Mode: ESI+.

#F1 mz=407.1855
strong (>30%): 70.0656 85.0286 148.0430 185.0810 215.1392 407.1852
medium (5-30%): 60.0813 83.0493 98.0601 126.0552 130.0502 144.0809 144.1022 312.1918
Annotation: Small ions: 144.1022 C7H14NO2+, 144.0809 C10H10N+, 130.0502 C5H8NO3+, 126.0552 C6H8NO2+, 98.0601 C5H8NO+, 85.0286 C4H5O2+, 83.0493 C5H7O+, 70.0656 C4H8N+, 60.0813 C3H10N+. Ranked ion formulas (unconfirmed): C17H31N2O7S+ (92% of fragment height). Retention time: 1.4 min.

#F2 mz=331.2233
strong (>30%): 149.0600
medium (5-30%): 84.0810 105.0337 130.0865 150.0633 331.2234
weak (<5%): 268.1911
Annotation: Ion formula probably C16H31N2O5+. The call may need more than this one scan. Confidence 0.63. Retention time: 1.4 min.
Assigned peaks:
84.0810: C5H10N+
105.0337: C7H5O+
130.0865: C6H12NO2+
149.0600: C9H9O2+ (loss of C7H22N2O3)
331.2234: C16H31N2O5+ (precursor)
Chance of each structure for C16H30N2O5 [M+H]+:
NC(CCCCNC(=O)CCCCCCCCC(=O)O)C(=O)O (in silico): 0.06
NCCCCC(NC(=O)CCCCCCCCC(=O)O)C(=O)O (in silico): 0.04
something else: 0.90

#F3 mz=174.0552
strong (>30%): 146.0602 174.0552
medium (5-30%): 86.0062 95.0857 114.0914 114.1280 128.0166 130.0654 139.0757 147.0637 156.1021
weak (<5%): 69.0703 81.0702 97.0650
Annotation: Likely formula C10H7NO2 ([M+H]+, ion C10H8NO2+). A better scan would help confirm this. Confidence 0.82. Retention time: 1.3 min.
Assigned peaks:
130.0654: C9H8N+ (loss of CO2)
146.0602: C9H8NO+ (loss of CO)
174.0552: C10H8NO2+ (precursor)
Chance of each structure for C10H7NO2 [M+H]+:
2-quinolinecarboxylic acid, O=C(O)c1ccc2ccccc2n1: 0.17
something else: 0.83

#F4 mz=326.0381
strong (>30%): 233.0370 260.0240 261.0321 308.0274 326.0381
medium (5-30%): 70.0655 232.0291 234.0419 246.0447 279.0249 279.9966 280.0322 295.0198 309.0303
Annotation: Likely Urothion, CSc1c(C(O)CO)sc2nc3nc(N)[nH]c(=O)c3nc12 (C11H11N5O3S2, [M+H]+). Class: Pteridines and derivatives. Confidence 0.77. Retention time: 1.5 min.
Assigned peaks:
70.0655: C4H8N+
232.0291: C9H6N5OS+ (loss of C2H6O2S)
233.0370: C9H7N5OS+•
246.0447: C10H8N5OS+ (loss of CH4O2S)
260.0240: C10H6N5O2S+ (loss of CH6OS)
261.0321: C10H7N5O2S+•
279.0249: C10H9N5OS2+•
279.9966: C9H6N5O2S2+ (loss of C2H6O)
280.0322: C10H10N5OS2+ (loss of CH2O2)
295.0198: C10H9N5O2S2+•
308.0274: C11H10N5O2S2+ (loss of H2O)
326.0381: C11H12N5O3S2+ (precursor)
Chance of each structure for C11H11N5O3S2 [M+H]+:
Urothion, CSc1c(C(O)CO)sc2nc3nc(N)[nH]c(=O)c3nc12: 0.77
something else: 0.23

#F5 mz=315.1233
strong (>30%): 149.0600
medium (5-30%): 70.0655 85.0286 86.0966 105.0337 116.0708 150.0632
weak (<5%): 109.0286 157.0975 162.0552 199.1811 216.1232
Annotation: Small ions: 116.0708 C5H10NO2+, 86.0966 C5H12N+, 85.0286 C4H5O2+, 70.0655 C4H8N+. Retention time: 1.4 min.

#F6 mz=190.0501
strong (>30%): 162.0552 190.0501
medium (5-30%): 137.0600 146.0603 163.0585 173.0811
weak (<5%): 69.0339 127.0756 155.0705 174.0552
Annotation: Likely Kynurenic acid, O=C(O)c1cc(=O)c2ccccc2[nH]1 (C10H7NO3, [M+H]+). Confidence 0.76. Retention time: 1.4 min.
Assigned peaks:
146.0603: C9H8NO+ (loss of CO2)
162.0552: C9H8NO2+ (loss of CO)
190.0501: C10H8NO3+ (precursor)
Chance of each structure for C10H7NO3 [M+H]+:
Kynurenic acid, O=C(O)c1cc(=O)c2ccccc2[nH]1: 0.76
something else: 0.24

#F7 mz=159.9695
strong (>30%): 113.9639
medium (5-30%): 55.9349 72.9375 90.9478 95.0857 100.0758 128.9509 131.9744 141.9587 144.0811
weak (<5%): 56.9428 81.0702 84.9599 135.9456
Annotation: Reads as inorganic or metal-containing ion. Confidence 0.80. Retention time: 1.5 min.

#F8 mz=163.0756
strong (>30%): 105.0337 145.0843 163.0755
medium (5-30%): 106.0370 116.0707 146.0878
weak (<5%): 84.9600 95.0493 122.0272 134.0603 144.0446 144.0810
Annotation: Ion formula probably C10H11O2+. Possibly formed in the source. Confidence 0.87. Retention time: 1.3 min.
Assigned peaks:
105.0337: C7H5O+ (loss of C3H6O)
163.0755: C10H11O2+ (precursor)

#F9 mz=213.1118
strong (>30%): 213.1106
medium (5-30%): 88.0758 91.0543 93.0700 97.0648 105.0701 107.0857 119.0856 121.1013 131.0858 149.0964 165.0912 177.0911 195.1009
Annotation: Mass differences fit H2O to 195.1009, 2 H2O to 177.0911, CH2O2 + H2O to 149.0964. Small ions: 165.0912 C10H13O2+, 149.0964 C10H13O+, 119.0856 C9H11+, 107.0857 C8H11+, 105.0701 C8H9+, 97.0648 C6H9O+, 93.0700 C7H9+, 91.0543 C7H7+, 88.0758 C4H10NO+. Retention time: 1.5 min.

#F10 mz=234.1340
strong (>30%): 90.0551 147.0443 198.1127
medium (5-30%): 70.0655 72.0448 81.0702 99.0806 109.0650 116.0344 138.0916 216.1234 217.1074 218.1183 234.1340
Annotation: Likely formula C10H19NO5 ([M+H]+, ion C10H20NO5+). Confidence 0.72. Retention time: 1.3 min.
Assigned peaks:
70.0655: C4H8N+ (loss of C6H12O5)
72.0448: C3H6NO+ (loss of C7H14O4)
81.0702: C6H9+ (loss of C4H11NO5)
90.0551: C3H8NO2+ (loss of C7H12O3)
99.0806: C6H11O+ (loss of C4H9NO4)
109.0650: C7H9O+ (loss of C3H11NO4)
116.0344: C4H6NO3+ (loss of C6H14O2)
138.0916: C8H12NO+ (loss of C2H8O4)
198.1127: C10H16NO3+ (loss of 2 H2O)
216.1234: C10H18NO4+ (loss of H2O)
217.1074: C10H17O5+ (loss of NH3)
234.1340: C10H20NO5+ (precursor)
Chance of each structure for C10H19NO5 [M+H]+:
CC(O)C(C)(C)C(O)C(=O)NCCC(=O)O: 0.26
something else: 0.74

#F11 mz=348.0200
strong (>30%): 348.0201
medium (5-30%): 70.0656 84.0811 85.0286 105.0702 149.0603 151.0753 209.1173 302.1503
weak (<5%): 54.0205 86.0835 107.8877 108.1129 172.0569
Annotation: Composition C11H11N5NaO3S2+; not identified further. Another ion of the same compound would help confirm this. Retention time: 1.5 min.

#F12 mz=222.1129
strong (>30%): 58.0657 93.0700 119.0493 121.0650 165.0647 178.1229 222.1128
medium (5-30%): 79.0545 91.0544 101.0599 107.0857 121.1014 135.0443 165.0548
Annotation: Ion formula probably C12H16NO3+. Confidence 0.84. Retention time: 1.6 min.
Assigned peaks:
58.0657: C3H8N+ (loss of C9H8O3)
79.0545: C6H7+ (loss of C6H9NO3)
91.0544: C7H7+ (loss of C5H9NO3)
93.0700: C7H9+ (loss of C5H7NO3)
101.0599: C5H9O2+ (loss of C7H7NO)
107.0857: C8H11+ (loss of C4H5NO3)
119.0493: C8H7O+ (loss of C4H9NO2)
121.0650: C8H9O+ (loss of C4H7NO2)
135.0443: C8H7O2+ (loss of C4H9NO)
165.0548: C9H9O3+ (loss of C3H7N)
178.1229: C11H16NO+ (loss of CO2)
222.1128: C12H16NO3+ (precursor)

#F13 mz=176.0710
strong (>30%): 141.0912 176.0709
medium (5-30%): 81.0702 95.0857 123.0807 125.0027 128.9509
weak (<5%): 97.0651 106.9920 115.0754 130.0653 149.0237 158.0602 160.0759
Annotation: Ion formula probably C10H10NO2+. Retention time: 1.4 min.

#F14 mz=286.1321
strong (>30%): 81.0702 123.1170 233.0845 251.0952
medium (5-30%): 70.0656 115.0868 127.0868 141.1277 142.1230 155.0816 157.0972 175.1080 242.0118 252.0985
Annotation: Ion formula probably C10H24NO6S+. Confidence 0.70. Retention time: 1.4 min.
Assigned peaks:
81.0702: C6H9+
123.1170: C9H15+ (loss of CH9NO6S)
141.1277: C9H17O+ (loss of CH7NO5S)
233.0845: C10H17O4S+ (loss of 2 H2O + NH3)
251.0952: C10H19O5S+ (loss of H2O + NH3)

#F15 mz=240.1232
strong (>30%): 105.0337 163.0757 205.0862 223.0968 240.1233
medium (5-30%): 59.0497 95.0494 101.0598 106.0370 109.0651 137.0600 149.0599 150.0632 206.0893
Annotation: Likely formula C12H14O4 ([M+NH4]+, ion C12H18NO4+). Confidence 0.82. Retention time: 1.4 min.
Assigned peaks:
59.0497: C3H7O+ (loss of C9H11NO3)
95.0494: C6H7O+ (loss of C6H11NO3)
101.0598: C5H9O2+ (loss of C7H9NO2)
105.0337: C7H5O+ (loss of C5H13NO3)
109.0651: C7H9O+ (loss of C5H9NO3)
137.0600: C8H9O2+ (loss of C4H9NO2)
149.0599: C9H9O2+ (loss of C3H9NO2)
163.0757: C10H11O2+ (loss of C2H7NO2)
205.0862: C12H13O3+ (loss of H2O + NH3)
223.0968: C12H15O4+ (loss of NH3)
240.1233: C12H18NO4+ (precursor)

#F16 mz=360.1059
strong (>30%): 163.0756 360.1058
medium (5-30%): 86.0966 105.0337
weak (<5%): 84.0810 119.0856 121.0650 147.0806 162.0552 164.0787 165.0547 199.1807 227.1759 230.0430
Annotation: Likely formula C16H19NO7 ([M+Na]+, ion C16H19NNaO7+). Another ion of the same compound would help confirm this. Confidence 0.85. Retention time: 1.3 min.
Assigned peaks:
84.0810: C5H10N+
86.0966: C5H12N+
105.0337: C7H5O+
162.0552: C9H8NO2+ (loss of C7H11NaO5)
163.0756: C10H11O2+ (loss of C6H8NNaO5)
165.0547: C9H9O3+ (loss of C7H10NNaO4)
230.0430: C10H9NNaO4+ (loss of C6H10O3)
360.1058: C16H19NNaO7+ (precursor)

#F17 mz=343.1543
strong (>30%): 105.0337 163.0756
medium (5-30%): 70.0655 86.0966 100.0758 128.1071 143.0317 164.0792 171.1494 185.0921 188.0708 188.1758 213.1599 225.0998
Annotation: Small ions: 171.1494 C9H19N2O+, 128.1071 C7H14NO+, 100.0758 C5H10NO+, 86.0966 C5H12N+, 70.0655 C4H8N+. Retention time: 1.6 min.

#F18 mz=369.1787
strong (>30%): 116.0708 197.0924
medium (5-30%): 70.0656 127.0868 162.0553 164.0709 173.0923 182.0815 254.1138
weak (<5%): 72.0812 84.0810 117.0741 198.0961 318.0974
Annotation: Ion formula probably C16H25N4O6+. Confidence 0.62. Retention time: 1.4 min.
Assigned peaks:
70.0656: C4H8N+
72.0812: C4H10N+
84.0810: C5H10N+
116.0708: C5H10NO2+
127.0868: C6H11N2O+
162.0553: C9H8NO2+
164.0709: C9H10NO2+
173.0923: C7H13N2O3+ (loss of C9H12N2O3)
182.0815: C9H12NO3+ (loss of C7H13N3O3)
197.0924: C9H13N2O3+ (loss of C7H12N2O3)
254.1138: C11H16N3O4+ (loss of C5H9NO2)

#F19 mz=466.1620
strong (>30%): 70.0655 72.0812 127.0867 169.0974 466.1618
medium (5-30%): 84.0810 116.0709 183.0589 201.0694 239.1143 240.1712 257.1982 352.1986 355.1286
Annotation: Small ions: 169.0974 C8H13N2O2+, 127.0867 C6H11N2O+, 116.0709 C5H10NO2+, 84.0810 C5H10N+, 72.0812 C4H10N+, 70.0655 C4H8N+. Retention time: 1.4 min.

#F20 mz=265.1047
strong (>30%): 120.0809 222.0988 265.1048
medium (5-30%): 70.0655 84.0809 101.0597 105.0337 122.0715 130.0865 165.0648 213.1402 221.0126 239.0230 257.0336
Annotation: Mass differences fit HNCO to 222.0988. Ranked ion formulas (unconfirmed): C10H13N6O3+ (77% of fragment height). The first would be C10H12N6O3 as [M+H]+. Under C10H13N6O3+: fragment formulas: 222.0988 C9H12N5O2+, 122.0715 C6H8N3+, 101.0597 C5H9O2+, 84.0809 C5H10N+, 70.0655 C4H8N+. Retention time: 1.5 min.

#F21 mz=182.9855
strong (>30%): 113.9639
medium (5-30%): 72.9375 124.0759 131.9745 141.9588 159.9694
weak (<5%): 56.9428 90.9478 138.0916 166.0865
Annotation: Reads as inorganic or metal-containing ion. Confidence 0.80. Retention time: 1.6 min.

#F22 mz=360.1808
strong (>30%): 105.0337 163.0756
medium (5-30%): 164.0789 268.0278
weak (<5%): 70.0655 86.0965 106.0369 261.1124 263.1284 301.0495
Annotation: Tentatively Di(propylene glycol) dibenzoate, CC(COCC(C)OC(=O)c1ccccc1)OC(=O)c1ccccc1 (C20H22O5, [M+NH4]+). Class: Benzene and substituted derivatives. Confidence 0.61. Retention time: 1.4 min.
Assigned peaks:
105.0337: C7H5O+
163.0756: C10H11O2+ (loss of C10H15NO3)
263.1284: C15H19O4+ (loss of C5H7NO)
Chance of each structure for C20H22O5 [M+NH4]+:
Di(propylene glycol) dibenzoate, CC(COCC(C)OC(=O)c1ccccc1)OC(=O)c1ccccc1: 0.61
2-(2-benzoyloxypropoxy)propyl benzoate, CC(COC(=O)c1ccccc1)OCC(C)OC(=O)c1ccccc1: 0.14
2-(1-benzoyloxypropan-2-yloxy)propyl benzoate, CC(COC(=O)c1ccccc1)OC(C)COC(=O)c1ccccc1: 0.06
3-(3-benzoyloxypropoxy)propyl benzoate, O=C(OCCCOCCCOC(=O)c1ccccc1)c1ccccc1: 0.04
something else: 0.15

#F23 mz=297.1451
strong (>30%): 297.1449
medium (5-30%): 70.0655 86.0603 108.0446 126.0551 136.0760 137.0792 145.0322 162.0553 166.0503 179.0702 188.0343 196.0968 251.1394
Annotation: Ion formula probably C14H21N2O5+. Confidence 0.55. Retention time: 1.5 min.
Assigned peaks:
70.0655: C4H8N+
86.0603: C4H8NO+
108.0446: C6H6NO+ (loss of C8H15NO4)
126.0551: C6H8NO2+ (loss of C8H13NO3)
136.0760: C8H10NO+ (loss of C6H11NO4)
162.0553: C9H8NO2+ (loss of C5H13NO3)
166.0503: C8H8NO3+ (loss of C6H13NO2)
179.0702: C10H11O3+ (loss of C4H10N2O2)
196.0968: C10H14NO3+ (loss of C4H7NO2)
251.1394: C13H19N2O3+ (loss of CH2O2)
297.1449: C14H21N2O5+ (precursor)

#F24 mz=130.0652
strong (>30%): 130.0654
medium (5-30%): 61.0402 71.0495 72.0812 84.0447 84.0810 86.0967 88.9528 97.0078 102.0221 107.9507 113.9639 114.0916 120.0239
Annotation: Ion formula probably C9H8N+. Possibly formed in the source. Much of the strong signal is not assigned to this ion. Retention time: 1.3 min.

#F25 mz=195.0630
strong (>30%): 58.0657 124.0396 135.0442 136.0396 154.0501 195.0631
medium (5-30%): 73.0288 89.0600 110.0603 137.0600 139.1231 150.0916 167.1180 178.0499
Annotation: Ion formula probably C8H12NaO4+. A better scan would help confirm this. Much of the strong signal is not assigned to this ion. Retention time: 1.4 min.

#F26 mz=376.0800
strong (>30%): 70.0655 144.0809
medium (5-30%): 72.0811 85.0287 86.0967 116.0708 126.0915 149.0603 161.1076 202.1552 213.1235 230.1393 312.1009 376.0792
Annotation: Likely formula C16H19NO7 ([M+K]+, ion C16H19KNO7+). Another ion of the same compound would help confirm this. Confidence 0.73. Retention time: 1.3 min.
Assigned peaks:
70.0655: C4H8N+
72.0811: C4H10N+
85.0287: C4H5O2+
86.0967: C5H12N+
116.0708: C5H10NO2+
126.0915: C7H12NO+
144.0809: C10H10N+
149.0603: C9H9O2+
376.0792: C16H19KNO7+ (precursor)

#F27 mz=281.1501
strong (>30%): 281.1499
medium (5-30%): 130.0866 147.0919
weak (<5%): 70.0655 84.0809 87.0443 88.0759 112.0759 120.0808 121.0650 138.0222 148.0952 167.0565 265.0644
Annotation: [M+H]+ of C14H20N2O4; a weak lead is COc1cc(C=CC(=O)NCC(O)CCN)ccc1O or something close to it. A better scan would help confirm this. Confidence 0.51. Retention time: 1.4 min.
Assigned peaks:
70.0655: C4H8N+
84.0809: C5H10N+ (loss of C9H11NO4)
87.0443: C4H7O2+ (loss of C10H14N2O2)
88.0759: C4H10NO+ (loss of C10H11NO3)
112.0759: C6H10NO+ (loss of C8H11NO3)
120.0808: C8H10N+ (loss of C6H11NO4)
121.0650: C8H9O+ (loss of C6H12N2O3)
130.0866: C6H12NO2+ (loss of C8H9NO2)
147.0919: C9H11N2+ (loss of C5H10O4)
281.1499: C14H21N2O4+ (precursor)
Chance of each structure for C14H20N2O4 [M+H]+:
COc1cc(C=CC(=O)NCC(O)CCN)ccc1O: 0.33
COc1cc(C=CC(O)=NCCC(O)CN)ccc1O: 0.09
something else: 0.58

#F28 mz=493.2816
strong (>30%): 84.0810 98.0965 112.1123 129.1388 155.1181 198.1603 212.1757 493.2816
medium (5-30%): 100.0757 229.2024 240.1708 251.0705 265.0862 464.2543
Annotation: [M+H]+ of C28H36N4O4; a weak lead is O=C1C2c3cc(ccc3OC2c2ccc(O)cc2)C2CC(O)=NCCCN1CCCCNCCCN2 or something close to it. Class: 2-arylbenzofuran flavonoids. Confidence 0.52. Retention time: 1.5 min.
Assigned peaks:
84.0810: C5H10N+
98.0965: C6H12N+
100.0757: C5H10NO+
112.1123: C7H14N+
129.1388: C7H17N2+
155.1181: C8H15N2O+
198.1603: C10H20N3O+
212.1757: C11H22N3O+
229.2024: C11H25N4O+
240.1708: C12H22N3O2+
251.0705: C16H11O3+
265.0862: C17H13O3+
464.2543: C27H34N3O4+ (loss of CH3N)
493.2816: C28H37N4O4+ (precursor)
Chance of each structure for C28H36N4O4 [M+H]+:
O=C1C2c3cc(ccc3OC2c2ccc(O)cc2)C2CC(O)=NCCCN1CCCCNCCCN2: 0.42
O=C1CC2NCCCNCCCCN(CCCN1)C(=O)C1c3c(cccc32)OC1c1ccc(O)cc1: 0.13
O=C1CC2NCCCNCCCCN(CCCN1)C(=O)C=Cc1ccc(O)c(c1)Oc1ccc2cc1: 0.06
something else: 0.39

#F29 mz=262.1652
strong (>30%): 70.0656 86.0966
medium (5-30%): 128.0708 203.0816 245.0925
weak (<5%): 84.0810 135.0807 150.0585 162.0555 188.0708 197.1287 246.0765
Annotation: Likely formula C12H23NO5 ([M+H]+, ion C12H24NO5+). Class: Carboxylic acids and derivatives. A better scan would help confirm this. Confidence 0.88. Retention time: 1.3 min.
Assigned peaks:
70.0656: C4H8N+ (loss of C8H16O5)
86.0966: C5H12N+ (loss of C7H12O5)
128.0708: C6H10NO2+ (loss of C6H14O3)
135.0807: C9H11O+ (loss of C3H13NO4)
Chance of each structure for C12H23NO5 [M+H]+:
CC(C)CC(NC(=O)C(O)C(C)(C)CO)C(=O)O: 0.11
CCC(C)C(NC(=O)C(O)C(C)(C)CO)C(=O)O (in silico): 0.04
something else: 0.85

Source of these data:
Organism: Mus musculus
MS platform: Q Exactive
Method: C18 positive mode DDA Q Exactive
Material: feces
Dataset: Maternal Infant Mouse Antibiotics
Tags: antibiotics, milk
